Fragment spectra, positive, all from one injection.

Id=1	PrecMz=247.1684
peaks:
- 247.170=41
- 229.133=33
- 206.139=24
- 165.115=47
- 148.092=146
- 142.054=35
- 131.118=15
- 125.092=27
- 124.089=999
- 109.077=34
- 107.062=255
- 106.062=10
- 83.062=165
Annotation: Ion formula probably C12H19N6+. Much of the strong signal is not assigned to this ion. It comes off at 8.8 min.

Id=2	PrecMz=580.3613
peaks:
- 580.362=76 = C28H55NO9P+ precursor
- 578.661=13
- 383.248=11
- 202.250=12
- 185.081=49
- 184.075=999 = C12H10NO+
- 174.092=12
- 166.066=14
- 125.001=323
- 104.110=19
- 87.099=21
- 86.098=447
- 85.029=19
- 84.080=11
Annotation: Likely formula C28H54NO9P ([M+H]+, ion C28H55NO9P+). Confidence 0.93. It comes off at 8.8 min.

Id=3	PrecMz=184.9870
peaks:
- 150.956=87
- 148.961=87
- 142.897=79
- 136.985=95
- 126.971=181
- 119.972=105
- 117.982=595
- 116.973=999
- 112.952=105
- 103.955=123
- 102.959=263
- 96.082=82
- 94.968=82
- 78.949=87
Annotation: Likely inorganic or metal-containing ion. Confidence 0.80. It comes off at 8.8 min.

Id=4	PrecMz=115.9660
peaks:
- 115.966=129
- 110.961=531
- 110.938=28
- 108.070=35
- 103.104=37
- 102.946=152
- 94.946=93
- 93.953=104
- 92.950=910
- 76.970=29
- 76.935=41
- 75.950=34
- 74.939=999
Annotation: Likely inorganic or metal-containing ion. Confidence 0.80. It comes off at 8.8 min.

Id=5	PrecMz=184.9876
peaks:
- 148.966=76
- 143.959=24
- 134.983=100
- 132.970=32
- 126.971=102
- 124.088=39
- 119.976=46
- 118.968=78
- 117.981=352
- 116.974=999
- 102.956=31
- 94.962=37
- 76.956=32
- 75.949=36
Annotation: Likely inorganic or metal-containing ion. Confidence 0.80. It comes off at 8.9 min.

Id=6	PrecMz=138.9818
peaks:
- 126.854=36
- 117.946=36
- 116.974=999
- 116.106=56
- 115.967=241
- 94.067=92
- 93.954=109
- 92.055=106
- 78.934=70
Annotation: Likely inorganic or metal-containing ion. Confidence 0.80. It comes off at 8.9 min.

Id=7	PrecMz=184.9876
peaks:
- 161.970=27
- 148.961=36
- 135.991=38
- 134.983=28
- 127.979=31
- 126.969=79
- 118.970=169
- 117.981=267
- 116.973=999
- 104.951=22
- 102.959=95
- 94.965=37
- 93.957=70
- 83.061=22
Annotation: Likely inorganic or metal-containing ion. Confidence 0.80. It comes off at 8.9 min.

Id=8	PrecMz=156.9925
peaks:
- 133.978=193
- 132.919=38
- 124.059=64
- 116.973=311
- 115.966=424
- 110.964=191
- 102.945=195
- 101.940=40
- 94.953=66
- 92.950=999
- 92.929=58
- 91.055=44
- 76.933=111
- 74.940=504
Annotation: Likely inorganic or metal-containing ion. Confidence 0.80. It comes off at 8.9 min.

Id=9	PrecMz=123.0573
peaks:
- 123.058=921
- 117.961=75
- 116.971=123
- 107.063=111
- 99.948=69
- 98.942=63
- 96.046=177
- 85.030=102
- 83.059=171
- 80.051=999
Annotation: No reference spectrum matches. Formula: undetermined. Losses from the precursor: HCN to 96.046, HNCO to 80.051. It comes off at 9.0 min.

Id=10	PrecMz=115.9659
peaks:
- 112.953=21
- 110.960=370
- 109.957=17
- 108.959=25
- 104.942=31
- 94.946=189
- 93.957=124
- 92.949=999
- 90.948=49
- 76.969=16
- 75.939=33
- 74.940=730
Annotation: Likely inorganic or metal-containing ion. Confidence 0.80. It comes off at 9.0 min.

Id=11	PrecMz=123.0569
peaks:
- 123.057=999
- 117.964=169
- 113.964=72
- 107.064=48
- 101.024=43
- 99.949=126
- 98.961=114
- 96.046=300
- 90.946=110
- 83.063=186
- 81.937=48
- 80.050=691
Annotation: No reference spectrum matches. Formula: undetermined. Losses from the precursor: HCN to 96.046, HNCO to 80.050. By mass alone: 80.050 C5H6N+. It comes off at 9.0 min.

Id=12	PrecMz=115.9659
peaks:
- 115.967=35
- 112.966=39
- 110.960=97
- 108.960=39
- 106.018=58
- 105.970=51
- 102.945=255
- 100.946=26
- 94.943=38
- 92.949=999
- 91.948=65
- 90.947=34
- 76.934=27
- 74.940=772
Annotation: Likely inorganic or metal-containing ion. Confidence 0.80. It comes off at 9.0 min.

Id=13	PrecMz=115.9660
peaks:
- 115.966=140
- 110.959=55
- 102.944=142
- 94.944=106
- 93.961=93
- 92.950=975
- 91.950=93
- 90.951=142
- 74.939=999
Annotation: Likely inorganic or metal-containing ion. Confidence 0.80. It comes off at 9.1 min.

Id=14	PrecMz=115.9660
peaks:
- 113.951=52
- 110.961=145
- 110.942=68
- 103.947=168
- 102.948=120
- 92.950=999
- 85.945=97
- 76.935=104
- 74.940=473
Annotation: Likely inorganic or metal-containing ion. Confidence 0.80. It comes off at 9.1 min.

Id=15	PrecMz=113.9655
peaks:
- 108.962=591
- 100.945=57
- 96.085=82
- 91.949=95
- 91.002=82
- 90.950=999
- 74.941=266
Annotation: Likely inorganic or metal-containing ion. A better scan would help confirm this. Confidence 0.66. It comes off at 9.1 min.

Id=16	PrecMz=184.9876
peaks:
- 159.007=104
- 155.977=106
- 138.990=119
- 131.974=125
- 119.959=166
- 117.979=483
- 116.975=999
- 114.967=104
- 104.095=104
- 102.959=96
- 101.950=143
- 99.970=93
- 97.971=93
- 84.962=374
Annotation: Likely inorganic or metal-containing ion. A better scan would help confirm this. Confidence 0.77. It comes off at 9.1 min.

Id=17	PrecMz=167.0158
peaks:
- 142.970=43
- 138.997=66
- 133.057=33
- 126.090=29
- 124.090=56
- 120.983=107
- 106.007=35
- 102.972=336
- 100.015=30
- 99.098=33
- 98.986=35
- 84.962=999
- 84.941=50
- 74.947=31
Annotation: Likely inorganic or metal-containing ion. Confidence 0.80. It comes off at 9.1 min.

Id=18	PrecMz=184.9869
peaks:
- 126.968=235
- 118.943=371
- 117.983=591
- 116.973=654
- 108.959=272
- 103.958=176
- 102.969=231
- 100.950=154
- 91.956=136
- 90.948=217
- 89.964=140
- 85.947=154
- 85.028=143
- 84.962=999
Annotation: Likely inorganic or metal-containing ion. A better scan would help confirm this. Confidence 0.76. It comes off at 9.1 min.

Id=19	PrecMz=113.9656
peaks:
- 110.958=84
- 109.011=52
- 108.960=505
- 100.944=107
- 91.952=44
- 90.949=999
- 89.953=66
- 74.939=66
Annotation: Likely inorganic or metal-containing ion. Confidence 0.80. It comes off at 9.2 min.

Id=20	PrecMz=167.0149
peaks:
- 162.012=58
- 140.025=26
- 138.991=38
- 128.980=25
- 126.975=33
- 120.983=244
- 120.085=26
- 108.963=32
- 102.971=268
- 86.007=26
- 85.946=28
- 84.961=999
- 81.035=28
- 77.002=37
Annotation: Likely inorganic or metal-containing ion. Confidence 0.80. It comes off at 9.2 min.

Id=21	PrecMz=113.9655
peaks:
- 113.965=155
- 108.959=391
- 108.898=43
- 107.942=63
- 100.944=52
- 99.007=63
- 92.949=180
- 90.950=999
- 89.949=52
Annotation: Likely iron adduct ion: FeC2H4NO+. Confidence 0.96. It comes off at 9.2 min.

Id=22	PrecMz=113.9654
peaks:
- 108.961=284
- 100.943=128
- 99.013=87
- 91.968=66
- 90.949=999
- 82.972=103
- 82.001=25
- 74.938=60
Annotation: Likely inorganic or metal-containing ion. A better scan would help confirm this. Confidence 0.71. It comes off at 9.2 min.

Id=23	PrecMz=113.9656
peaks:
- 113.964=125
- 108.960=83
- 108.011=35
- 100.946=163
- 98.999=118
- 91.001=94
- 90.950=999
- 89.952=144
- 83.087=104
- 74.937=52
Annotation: Likely iron adduct ion: FeC2H4NO+. Confidence 0.96. It comes off at 9.2 min.

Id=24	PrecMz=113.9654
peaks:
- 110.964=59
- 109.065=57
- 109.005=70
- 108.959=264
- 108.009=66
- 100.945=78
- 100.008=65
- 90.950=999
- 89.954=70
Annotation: Likely iron adduct ion: FeC2H4NO+. Confidence 0.96. It comes off at 9.3 min.

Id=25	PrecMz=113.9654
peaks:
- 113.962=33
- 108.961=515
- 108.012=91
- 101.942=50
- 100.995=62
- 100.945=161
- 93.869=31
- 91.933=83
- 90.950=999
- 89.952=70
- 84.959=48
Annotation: Likely iron adduct ion: FeC2H4NO+. Confidence 0.96. It comes off at 9.3 min.

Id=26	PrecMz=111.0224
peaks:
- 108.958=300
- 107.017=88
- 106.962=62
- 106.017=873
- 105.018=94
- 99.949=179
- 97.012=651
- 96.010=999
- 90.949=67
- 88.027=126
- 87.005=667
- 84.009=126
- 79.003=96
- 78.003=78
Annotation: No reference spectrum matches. Formula: undetermined. It comes off at 9.3 min.

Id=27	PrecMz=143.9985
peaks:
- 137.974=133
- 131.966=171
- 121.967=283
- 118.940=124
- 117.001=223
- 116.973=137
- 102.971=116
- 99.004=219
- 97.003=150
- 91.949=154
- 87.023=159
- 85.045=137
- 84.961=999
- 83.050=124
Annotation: Likely inorganic or metal-containing ion. A better scan would help confirm this. Confidence 0.70. It comes off at 9.4 min.

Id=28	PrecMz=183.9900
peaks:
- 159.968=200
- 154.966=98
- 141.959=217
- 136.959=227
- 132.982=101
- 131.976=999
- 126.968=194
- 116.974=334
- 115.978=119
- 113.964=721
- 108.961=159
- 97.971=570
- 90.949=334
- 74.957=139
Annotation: Likely inorganic or metal-containing ion. Confidence 0.80. It comes off at 9.5 min.

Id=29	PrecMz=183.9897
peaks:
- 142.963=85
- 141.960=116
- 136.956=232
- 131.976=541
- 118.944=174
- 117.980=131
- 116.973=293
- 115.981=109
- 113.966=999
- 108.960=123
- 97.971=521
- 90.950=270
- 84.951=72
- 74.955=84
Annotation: Likely inorganic or metal-containing ion. Confidence 0.80. It comes off at 9.5 min.

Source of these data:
Species: Mus musculus
Mass spectrometer: maXis
This injection: health: chronic Trypanosoma cruzi infection (Chagas disease); material: heart tissue
Data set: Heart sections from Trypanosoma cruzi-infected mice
